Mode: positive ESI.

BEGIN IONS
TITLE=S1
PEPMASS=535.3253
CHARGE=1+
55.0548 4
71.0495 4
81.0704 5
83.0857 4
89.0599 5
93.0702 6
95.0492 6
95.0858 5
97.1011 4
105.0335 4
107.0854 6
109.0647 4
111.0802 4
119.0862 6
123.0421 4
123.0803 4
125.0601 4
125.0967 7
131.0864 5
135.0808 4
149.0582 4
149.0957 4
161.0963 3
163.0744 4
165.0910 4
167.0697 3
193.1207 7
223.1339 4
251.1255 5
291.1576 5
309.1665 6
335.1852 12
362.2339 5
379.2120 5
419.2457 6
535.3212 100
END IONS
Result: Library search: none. Formula: undetermined. By mass alone: 135.0808 C9H11O+, 125.0967 C8H13O+, 125.0601 C7H9O2+, 123.0803 C8H11O+, 119.0862 C9H11+, 109.0647 C7H9O+, 107.0854 C8H11+, 97.1011 C7H13+, 95.0858 C7H11+, 95.0492 C6H7O+, 93.0702 C7H9+, 89.0599 C4H9O2+, 83.0857 C6H11+, 81.0704 C6H9+, 71.0495 C4H7O+, 55.0548 C4H7+. Commonly read as 89.0599 (polyethylene glycol unit), though other structures fit. Elutes at 268 s.

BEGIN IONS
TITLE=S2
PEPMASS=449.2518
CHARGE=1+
55.0547 3 C4H7+
71.0495 3 C4H7O+
81.0337 2 C5H5O+
81.0700 8 C6H9+
83.0498 2 C5H7O+
83.0858 2 C6H11+
93.0701 3 C7H9+
95.0492 3 C6H7O+
95.0858 3 C7H11+
97.0652 2 C6H9O+
99.0443 9 C5H7O2+
99.0807 2 C6H11O+
105.0336 7 C7H5O+
107.0491 3 C7H7O+
107.0860 7 C8H11+
109.0649 7 C7H9O+
119.0860 7 C9H11+
121.0649 3 C8H9O+
121.1012 2 C9H13+
123.0425 2 C5H8NaO2+
123.0806 3 C8H11O+
125.0966 3 C8H13O+
133.1015 3 C10H13+
135.0804 3 C9H11O+
137.0963 2 C9H13O+
151.0751 2 C9H11O2+
173.0968 2 C12H13O+
192.8130 2
193.1201 4 C10H18NaO2+
249.1116 3 C14H17O4+
276.1952 2
307.1516 2 C15H24NaO5+
333.1677 31 C17H26NaO5+
334.1671 2
391.2104 9
449.2525 100 C23H38NaO7+ (precursor)
END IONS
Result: Tentative composition C23H38NaO7+. This scan alone may not settle the call. Estimated probability 0.66. Elutes at 268 s.

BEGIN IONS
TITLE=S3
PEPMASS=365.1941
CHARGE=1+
79.0543 4 C6H7+
81.0701 9 C6H9+
83.0496 5 C5H7O+
83.0858 4 C6H11+
93.0699 9 C7H9+
95.0492 9 C6H7O+
95.0858 8 C7H11+
97.0650 12 C6H9O+
99.0806 11 C6H11O+
105.0338 4 C7H5O+
105.0703 4 C8H9+
107.0858 10 C8H11+
109.0648 4 C7H9O+
109.1013 4 C8H13+
119.0857 4 C9H11+
121.1013 3 C9H13+
123.0419 5 C5H8NaO2+
123.0806 5 C8H11O+
125.0962 5 C8H13O+
135.0807 4 C9H11O+
137.0962 4 C9H13O+
145.1015 4 C11H13+
147.0811 4 C10H11O+
149.0956 5 C10H13O+
163.0518 48
163.0750 5 C10H11O2+
166.0977 4
177.0910 4 C11H13O2+
179.0473 10
193.1222 4 C12H17O2+
195.1016 14 C11H15O3+
207.0417 17
235.0368 12
253.0474 4
347.1853 5
365.1941 100 C18H30NaO6+ (precursor)
END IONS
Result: Tentative composition C18H30NaO6+. This scan alone may not settle the call. Estimated probability 0.73. Elutes at 269 s.

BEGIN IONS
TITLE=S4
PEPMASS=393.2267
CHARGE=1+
71.0495 12 C4H7O+
81.0702 8 C6H9+
83.0496 7 C5H7O+
83.0857 5 C6H11+
85.0650 13 C5H9O+
91.0545 6 C7H7+
93.0704 6 C7H9+
95.0491 7 C6H7O+
95.0855 8 C7H11+
97.0650 7 C6H9O+
99.0443 15 C5H7O2+
99.0808 7 C6H11O+
107.0856 16 C8H11+
109.0650 14 C7H9O+
109.1013 12 C8H13+
111.0803 5 C7H11O+
121.1015 13 C9H13+
123.0809 12 C8H11O+
125.0964 21 C8H13O+
127.1119 16 C8H15O+
131.0861 5 C10H11+
133.1014 7 C10H13+
135.0807 6 C9H11O+
139.0752 6 C8H11O2+
145.1015 7 C11H13+
149.0600 6 C9H9O2+
149.0962 11 C10H13O+
155.1070 7 C9H15O2+
159.1175 5 C12H15+
163.1119 7 C11H15O+
167.1071 6 C10H15O2+
205.1225 7 C13H17O2+
357.2079 5
375.2169 7
375.2611 7
393.2249 100 C20H34NaO6+ (precursor)
END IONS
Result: Likely formula C20H34O6 ([M+Na]+, ion C20H34NaO6+). Estimated probability 0.75. Elutes at 269 s.

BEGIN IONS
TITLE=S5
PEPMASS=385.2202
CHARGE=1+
55.0547 8 C4H7+
67.0546 22 C5H7+
69.0339 7 C4H5O+
71.0496 7 C4H7O+
71.0858 6 C5H11+
79.0545 20 C6H7+
81.0702 29 C6H9+
83.0858 21 C6H11+
89.0598 5 C4H9O2+
93.0701 18 C7H9+
95.0492 7 C6H7O+
95.0856 100 C7H11+
97.0650 48 C6H9O+
97.1010 34 C7H13+
99.0442 16 C5H7O2+
99.0805 5 C6H11O+
105.0337 9 C7H5O+
105.0701 8 C8H9+
107.0855 10 C8H11+
109.1015 21 C8H13+
111.0805 15 C7H11O+
119.0859 7 C9H11+
123.0807 33 C8H11O+
125.0962 47 C8H13O+
134.1030 6
135.0811 6 C9H11O+
137.0959 8 C9H13O+
140.1074 16
141.0909 7 C8H13O2+
149.0600 18 C9H9O2+
155.1069 8 C9H15O2+
163.1126 6 C11H15O+
189.1123 20 C9H17O4+
213.9199 5
293.2119 6 C18H29O3+ (C2H4O4 lost)
385.2172 19
END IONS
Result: Tentative composition C20H33O7+. This scan alone may not settle the call. Estimated probability 0.80. Elutes at 271 s.

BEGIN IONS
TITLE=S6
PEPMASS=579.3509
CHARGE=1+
67.0547 2 C5H7+
73.0289 2 C3H5O2+
75.9817 2
79.0547 3 C6H7+
81.0338 5 C5H5O+
83.0494 4 C5H7O+
89.0597 5
95.0491 6 C6H7O+
95.0855 4 C7H11+
99.0812 3 C6H11O+
107.0856 6 C8H11+
123.0436 2 C7H7O2+
131.0854 3 C10H11+
133.0649 2 C9H9O+
135.0806 3 C9H11O+
139.0752 3 C8H11O2+
147.0805 2 C10H11O+
147.1160 3
149.0596 3 C9H9O2+
149.0961 4 C10H13O+
151.0751 3 C9H11O2+
195.1023 3 C11H15O3+
279.1586 3 C16H23O4+
307.1887 3
323.9000 3
363.2176 8 C21H31O5+
377.2262 4
379.2102 4
437.2508 6
463.2665 22
521.3091 15
530.1667 3
579.3514 100 C32H51O9+ (precursor)
END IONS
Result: Tentative composition C32H51O9+. This scan alone may not settle the call. Estimated probability 0.82. Elutes at 271 s.

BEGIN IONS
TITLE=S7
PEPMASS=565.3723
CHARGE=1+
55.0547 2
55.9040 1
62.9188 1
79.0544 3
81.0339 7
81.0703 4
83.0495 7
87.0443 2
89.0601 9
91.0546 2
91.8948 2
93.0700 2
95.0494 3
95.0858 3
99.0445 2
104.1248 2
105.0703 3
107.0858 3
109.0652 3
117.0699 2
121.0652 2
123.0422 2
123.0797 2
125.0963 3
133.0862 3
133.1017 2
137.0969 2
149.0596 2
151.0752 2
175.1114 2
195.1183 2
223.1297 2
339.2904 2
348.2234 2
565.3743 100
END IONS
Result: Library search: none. Formula candidates: C32H53O8+ (score 0.77, explains 100%). Under C32H53O8+: fragments: 339.2904 C21H39O3+, 175.1114 C12H15O+, 151.0752 C9H11O2+, 149.0596 C9H9O2+, 137.0969 C9H13O+, 133.1017 C10H13+, 125.0963 C8H13O+, 123.0797 C8H11O+, 121.0652 C8H9O+, 117.0699 C9H9+, 109.0652 C7H9O+, 107.0858 C8H11+, 105.0703 C8H9+, 99.0445 C5H7O2+, 95.0858 C7H11+, 95.0494 C6H7O+, 93.0700 C7H9+, 91.0546 C7H7+, 87.0443 C4H7O2+, 83.0495 C5H7O+, 81.0703 C6H9+, 81.0339 C5H5O+, 79.0544 C6H7+, 55.0547 C4H7+. Elutes at 273 s.

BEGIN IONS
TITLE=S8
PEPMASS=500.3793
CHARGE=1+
57.0340 7 C3H5O+
59.0497 100 C3H7O+
115.0755 4
117.0911 40 C6H13O2+
175.1331 13 C9H19O3+
233.1752 4
END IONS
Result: [M+NH4]+ of C24H50O9, probably PPG (8), CC(O)COC(C)COC(C)COC(C)COC(C)COC(C)COC(C)COC(C)CO. Class: Organooxygen compounds. Estimated probability 0.72. Elutes at 274 s.
Possible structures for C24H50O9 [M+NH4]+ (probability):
- PPG (8), CC(O)COC(C)COC(C)COC(C)COC(C)COC(C)COC(C)COC(C)CO 0.72
- CC(O)COC(C)COC(C)COC(C)COCC(C)OCC(C)OCC(C)OCC(C)O 0.06
- something else 0.22

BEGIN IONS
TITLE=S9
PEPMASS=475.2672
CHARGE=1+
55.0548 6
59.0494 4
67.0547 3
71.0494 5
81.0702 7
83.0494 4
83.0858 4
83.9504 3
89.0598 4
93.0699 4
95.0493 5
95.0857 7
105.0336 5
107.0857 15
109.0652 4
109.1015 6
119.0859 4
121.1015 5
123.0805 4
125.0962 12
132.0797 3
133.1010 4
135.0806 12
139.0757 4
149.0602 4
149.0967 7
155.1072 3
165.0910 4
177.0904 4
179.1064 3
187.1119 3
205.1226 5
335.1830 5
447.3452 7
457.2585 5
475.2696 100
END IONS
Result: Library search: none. Formula candidates: C27H39O7+ (score 0.69, explains 90%). Under C27H39O7+: peaks explained: 457.2585 C27H37O6+, 205.1226 C13H17O2+, 187.1119 C13H15O+, 179.1064 C11H15O2+, 177.0904 C11H13O2+, 165.0910 C10H13O2+, 155.1072 C9H15O2+, 149.0967 C10H13O+, 149.0602 C9H9O2+, 139.0757 C8H11O2+, 135.0806 C9H11O+, 133.1010 C10H13+, 125.0962 C8H13O+, 123.0805 C8H11O+, 121.1015 C9H13+, 119.0859 C9H11+, 109.1015 C8H13+, 109.0652 C7H9O+, 107.0857 C8H11+, 105.0336 C7H5O+, 95.0857 C7H11+, 95.0493 C6H7O+, 93.0699 C7H9+, 83.0858 C6H11+, 83.0494 C5H7O+, 81.0702 C6H9+, 71.0494 C4H7O+, 67.0547 C5H7+, 59.0494 C3H7O+, 55.0548 C4H7+. Neutral losses: H2O to 457.2585. Elutes at 275 s.

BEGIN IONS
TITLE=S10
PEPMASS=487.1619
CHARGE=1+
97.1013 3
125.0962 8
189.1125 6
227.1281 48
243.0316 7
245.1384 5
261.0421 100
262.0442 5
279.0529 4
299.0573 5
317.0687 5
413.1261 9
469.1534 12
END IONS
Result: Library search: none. Formula candidates: C21H28N4NaO6S+ (score 0.25, explains 100%). Neutral losses: H2O to 469.1534. By mass alone: 125.0962 C8H13O+. Elutes at 276 s.

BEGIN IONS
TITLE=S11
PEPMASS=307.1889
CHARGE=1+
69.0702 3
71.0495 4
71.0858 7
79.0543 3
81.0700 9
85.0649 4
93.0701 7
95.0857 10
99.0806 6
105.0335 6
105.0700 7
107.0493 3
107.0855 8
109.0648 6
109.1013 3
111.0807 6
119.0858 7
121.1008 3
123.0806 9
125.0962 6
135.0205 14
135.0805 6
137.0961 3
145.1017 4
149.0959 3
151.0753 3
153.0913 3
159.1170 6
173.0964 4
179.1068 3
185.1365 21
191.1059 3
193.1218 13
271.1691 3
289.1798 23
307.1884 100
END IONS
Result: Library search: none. Formula: undetermined. Neutral losses: H2O to 289.1798, 2 H2O to 271.1691. By mass alone: 159.1170 C12H15+, 137.0961 C9H13O+, 135.0805 C9H11O+, 125.0962 C8H13O+, 123.0806 C8H11O+, 121.1008 C9H13+, 119.0858 C9H11+, 111.0807 C7H11O+, 109.1013 C8H13+, 109.0648 C7H9O+, 107.0855 C8H11+, 107.0493 C7H7O+, 105.0700 C8H9+, 99.0806 C6H11O+, 95.0857 C7H11+, 93.0701 C7H9+, 85.0649 C5H9O+, 81.0700 C6H9+, 79.0543 C6H7+, 71.0858 C5H11+, 71.0495 C4H7O+, 69.0702 C5H9+. Elutes at 277 s.

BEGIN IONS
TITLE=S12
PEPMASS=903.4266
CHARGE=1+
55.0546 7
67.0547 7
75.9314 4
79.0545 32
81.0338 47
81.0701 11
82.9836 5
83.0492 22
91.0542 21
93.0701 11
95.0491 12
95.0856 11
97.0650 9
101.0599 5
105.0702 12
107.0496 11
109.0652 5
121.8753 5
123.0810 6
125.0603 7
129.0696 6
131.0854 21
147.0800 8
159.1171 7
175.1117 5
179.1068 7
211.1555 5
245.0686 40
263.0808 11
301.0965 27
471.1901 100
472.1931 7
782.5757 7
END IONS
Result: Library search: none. Formula: undetermined. By mass alone: 159.1171 C12H15+, 131.0854 C10H11+, 129.0696 C10H9+, 125.0603 C7H9O2+, 123.0810 C8H11O+, 107.0496 C7H7O+, 105.0702 C8H9+, 101.0599 C5H9O2+, 97.0650 C6H9O+, 95.0856 C7H11+, 95.0491 C6H7O+, 93.0701 C7H9+, 91.0542 C7H7+, 83.0492 C5H7O+, 81.0701 C6H9+, 81.0338 C5H5O+, 79.0545 C6H7+, 67.0547 C5H7+, 55.0546 C4H7+. Commonly read as 91.0542 (benzyl or tropylium), though other structures fit. Elutes at 277 s.

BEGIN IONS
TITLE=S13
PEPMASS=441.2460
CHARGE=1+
55.0547 6 C4H7+
67.0542 6 C5H7+
69.0704 5 C5H9+
79.0545 15 C6H7+
81.0700 12 C6H9+
83.0858 13 C6H11+
91.0546 6 C7H7+
93.0700 15 C7H9+
95.0855 20 C7H11+
97.1012 16 C7H13+
99.0442 6 C5H7O2+
107.0493 5 C7H7O+
107.0856 16 C8H11+
109.0647 6 C7H9O+
109.1014 5 C8H13+
119.0856 6 C9H11+
121.0646 5 C8H9O+
121.1013 7 C9H13+
125.0961 15 C8H13O+
127.1120 5 C8H15O+
133.1011 8 C10H13+
135.0803 6 C9H11O+
139.1120 5 C9H15O+
149.0602 5 C9H9O2+
149.0956 5 C10H13O+
151.1117 5 C10H15O+
159.1166 5 C12H15+
225.1107 15 C10H18NaO4+
239.1266 5 C11H20NaO4+
244.1570 6
263.0820 5
273.1961 76
274.1986 20
281.1357 6 C13H22NaO5+
303.1702 13
441.2454 100 C21H38NaO8+ (precursor)
END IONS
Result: Tentative composition C21H38NaO8+. Another ion of the same compound would help confirm this. Estimated probability 0.76. Elutes at 278 s.

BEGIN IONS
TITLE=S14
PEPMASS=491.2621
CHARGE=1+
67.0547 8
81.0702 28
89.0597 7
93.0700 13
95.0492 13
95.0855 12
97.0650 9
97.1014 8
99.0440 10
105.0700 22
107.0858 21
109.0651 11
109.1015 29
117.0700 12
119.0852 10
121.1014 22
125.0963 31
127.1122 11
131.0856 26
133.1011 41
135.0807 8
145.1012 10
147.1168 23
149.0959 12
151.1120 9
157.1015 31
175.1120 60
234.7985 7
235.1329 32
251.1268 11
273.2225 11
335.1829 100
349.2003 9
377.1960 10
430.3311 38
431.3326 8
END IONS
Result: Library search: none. Formula: undetermined. By mass alone: 157.1015 C12H13+, 151.1120 C10H15O+, 147.1168 C11H15+, 145.1012 C11H13+, 135.0807 C9H11O+, 133.1011 C10H13+, 131.0856 C10H11+, 127.1122 C8H15O+, 125.0963 C8H13O+, 121.1014 C9H13+, 119.0852 C9H11+, 117.0700 C9H9+, 109.1015 C8H13+, 109.0651 C7H9O+, 107.0858 C8H11+, 105.0700 C8H9+, 99.0440 C5H7O2+, 97.1014 C7H13+, 97.0650 C6H9O+, 95.0855 C7H11+, 95.0492 C6H7O+, 93.0700 C7H9+, 89.0597 C4H9O2+, 81.0702 C6H9+, 67.0547 C5H7+. Elutes at 279 s.

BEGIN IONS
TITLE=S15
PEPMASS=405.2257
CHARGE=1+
67.0546 3 C5H7+
69.0703 3 C5H9+
71.0497 3 C4H7O+
71.0859 4 C5H11+
79.0543 5 C6H7+
81.0701 5 C6H9+
83.0493 3 C5H7O+
85.0652 3 C5H9O+
89.0598 3
94.0649 3
95.0493 4 C6H7O+
95.0857 11 C7H11+
99.0440 4 C5H7O2+
99.0806 4 C6H11O+
105.0335 6 C7H5O+
107.0856 5 C8H11+
109.1014 3 C8H13+
119.0856 4 C9H11+
121.1014 3 C9H13+
123.0805 4 C8H11O+
127.0753 5 C7H11O2+
127.1118 3 C8H15O+
132.0649 3
133.0645 3 C9H9O+
133.1006 4 C10H13+
135.0803 4 C9H11O+
141.0910 3 C8H13O2+
145.1009 3 C11H13+
149.0593 10 C9H9O2+
149.0963 3 C10H13O+
167.0703 4 C9H11O3+
171.1179 3 C13H15+
233.0797 3 C11H14NaO4+
369.2397 3
377.0948 6
405.2259 100 C21H34NaO6+ (precursor)
END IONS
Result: Tentative composition C21H34NaO6+. This scan alone may not settle the call. Estimated probability 0.73. Elutes at 280 s.

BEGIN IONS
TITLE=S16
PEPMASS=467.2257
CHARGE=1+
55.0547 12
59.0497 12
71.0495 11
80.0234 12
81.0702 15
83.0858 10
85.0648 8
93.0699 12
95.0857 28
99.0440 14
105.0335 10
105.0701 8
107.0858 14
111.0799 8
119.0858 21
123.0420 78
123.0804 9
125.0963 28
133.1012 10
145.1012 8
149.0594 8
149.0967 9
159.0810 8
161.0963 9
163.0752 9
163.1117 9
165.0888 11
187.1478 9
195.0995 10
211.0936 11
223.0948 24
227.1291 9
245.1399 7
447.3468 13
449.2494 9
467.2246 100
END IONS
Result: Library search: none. Formula candidates: C22H36NaO9+ (score 0.11, explains 95%). By mass alone: 163.1117 C11H15O+, 149.0967 C10H13O+, 145.1012 C11H13+, 133.1012 C10H13+, 125.0963 C8H13O+, 123.0804 C8H11O+, 119.0858 C9H11+, 107.0858 C8H11+, 105.0701 C8H9+, 99.0440 C5H7O2+, 95.0857 C7H11+, 93.0699 C7H9+, 85.0648 C5H9O+, 83.0858 C6H11+, 81.0702 C6H9+, 71.0495 C4H7O+, 59.0497 C3H7O+, 55.0547 C4H7+. Elutes at 282 s.

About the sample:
Species: Homo sapiens
Acquired on: Q Exactive
Extract: 50% methanol
Method: C18 RP-UHPLC Q Exactive positive
Swab type: S2
Material: feces
Project: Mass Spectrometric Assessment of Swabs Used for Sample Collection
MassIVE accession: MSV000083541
